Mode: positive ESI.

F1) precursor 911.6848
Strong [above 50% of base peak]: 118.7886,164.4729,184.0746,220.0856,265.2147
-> Ion formula probably C51H96N2O9P+. This ion alone may not settle the call. Elutes at 9.5 min. CE 30.

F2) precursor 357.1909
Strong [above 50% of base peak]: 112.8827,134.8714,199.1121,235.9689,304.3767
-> Ion formula probably C18H29O7+. This ion alone may not settle the call. Much of the strong signal is not assigned to this ion. Elutes at 9.6 min. CE 30.

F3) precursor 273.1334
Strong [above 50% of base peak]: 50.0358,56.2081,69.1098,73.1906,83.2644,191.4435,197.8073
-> Ion formula probably C13H21O6+. This ion alone may not settle the call. Much of the strong signal is not assigned to this ion. The spectrum may be mixed. Elutes at 8.6 min. CE 30.

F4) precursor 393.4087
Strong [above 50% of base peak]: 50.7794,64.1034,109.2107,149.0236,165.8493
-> Ion formula probably C27H53O+. This scan alone may not settle the call. Much of the strong signal is not assigned to this ion. The spectrum may be mixed. Elutes at 8.3 min. CE 30.

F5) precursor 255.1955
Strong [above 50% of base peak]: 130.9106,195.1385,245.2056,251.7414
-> Ion formula probably C15H27O3+. Much of the strong signal is not assigned to this ion. The spectrum may be mixed. Elutes at 9.4 min. CE 30.

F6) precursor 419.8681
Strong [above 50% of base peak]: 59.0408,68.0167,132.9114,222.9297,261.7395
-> Likely inorganic or metal-containing ion. Confidence 0.65. Elutes at 8.8 min. CE 30.

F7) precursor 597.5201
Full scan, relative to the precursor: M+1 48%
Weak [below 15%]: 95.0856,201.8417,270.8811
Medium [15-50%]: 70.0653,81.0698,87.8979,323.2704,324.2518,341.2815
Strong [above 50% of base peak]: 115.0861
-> Ion C35H69N2O5+, likely [M+H]+ of C35H68N2O5; structure open. Likely class: Carboxylic acids and derivatives. Confidence 0.75. Elutes at 9.1 min. CE 30.
Assigned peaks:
70.0653 C4H8N+
81.0698 C6H9+
95.0856 C7H11+
115.0861 C5H11N2O+
324.2518 C19H34NO3+
Candidates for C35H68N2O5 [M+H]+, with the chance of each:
CCCCCCCCCCCCCCCC(=O)OC(CCCCCC)CCCCCCC(=O)NC(CCCN)C(=O)O 0.39
5-amino-2-(7-icosanoyloxydecanoylamino)pentanoic acid, CCCCCCCCCCCCCCCCCCCC(=O)OC(CCC)CCCCCC(=O)NC(CCCN)C(=O)O 0.08
5-amino-2-(9-decanoyloxyicosanoylamino)pentanoic acid, CCCCCCCCCCCC(CCCCCCCC(=O)NC(CCCN)C(=O)O)OC(=O)CCCCCCCCC 0.05
5-amino-2-(9-undecanoyloxynonadecanoylamino)pentanoic acid, CCCCCCCCCCC(=O)OC(CCCCCCCCCC)CCCCCCCC(=O)NC(CCCN)C(=O)O 0.04
CCCCCCCCCCCCC(=O)OC(CCCCCCCC)CCCCCCCC(=O)NC(CCCN)C(=O)O 0.03
not listed 0.41

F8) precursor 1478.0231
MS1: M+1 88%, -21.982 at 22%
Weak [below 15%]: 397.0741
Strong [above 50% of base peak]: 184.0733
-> A weak lead: PC 32:3, C40H74NO8P, [2M+Na]+. This ion alone may not settle the call. Confidence 0.62. Elutes at 8.7 min. CE 30.

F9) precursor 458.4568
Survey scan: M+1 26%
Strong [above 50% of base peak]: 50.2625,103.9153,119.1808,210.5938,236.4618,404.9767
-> Ion formula probably C28H60NO3+. This scan alone may not settle the call. Much of the strong signal is not assigned to this ion. Elutes at 8.2 min. CE 30.

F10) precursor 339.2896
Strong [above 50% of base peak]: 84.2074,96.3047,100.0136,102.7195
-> Ion formula C21H39O3+; adduct and structure open. Possibly formed in the source. Much of the strong signal is not assigned to this ion. Elutes at 8.5 min. CE 30.

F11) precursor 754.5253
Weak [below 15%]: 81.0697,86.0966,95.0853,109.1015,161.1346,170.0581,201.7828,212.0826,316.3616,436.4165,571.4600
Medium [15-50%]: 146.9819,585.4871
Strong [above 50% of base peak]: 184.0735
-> Small ions: 95.0853 C7H11+, 86.0966 C5H12N+, 81.0697 C6H9+. No confident formula. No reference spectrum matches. Elutes at 9.0 min. CE 30.

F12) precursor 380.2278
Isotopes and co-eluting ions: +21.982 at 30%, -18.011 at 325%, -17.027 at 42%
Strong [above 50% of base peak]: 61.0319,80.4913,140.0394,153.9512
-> Ion formula probably C17H34NO8+. This ion alone may not settle the call. Much of the strong signal is not assigned to this ion. Elutes at 8.5 min. CE 30.

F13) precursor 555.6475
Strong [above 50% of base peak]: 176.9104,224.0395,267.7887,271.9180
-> Likely inorganic or metal-containing ion. Confidence 0.65. Elutes at 9.5 min. CE 30.

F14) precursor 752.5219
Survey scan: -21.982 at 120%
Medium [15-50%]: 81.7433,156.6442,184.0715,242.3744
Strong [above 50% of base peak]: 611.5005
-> Ion formula C42H75NO8P+; adduct and structure open. Elutes at 9.7 min. CE 30.

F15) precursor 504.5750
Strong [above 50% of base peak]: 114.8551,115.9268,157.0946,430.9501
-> Likely inorganic or metal-containing ion. Confidence 0.65. Elutes at 8.9 min. CE 30.

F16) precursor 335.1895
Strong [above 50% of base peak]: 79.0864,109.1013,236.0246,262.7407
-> Ion formula probably C15H28NO7+. The selected precursor is its M+1 isotope peak. Elutes at 9.6 min. CE 30.

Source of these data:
Organism: Caenorhabditis elegans
Mass spectrometer: Thermo Orbitrap ID-X Tribrid
Method: positive mode lipidomics, C18
Medium: NGM plates with OP50, 51 mM NaCl
Genotype: wild type
Material: whole worms (day 1 adults)
Time: day 1 adult
This injection: sample source: C.Elegans tissue
Project: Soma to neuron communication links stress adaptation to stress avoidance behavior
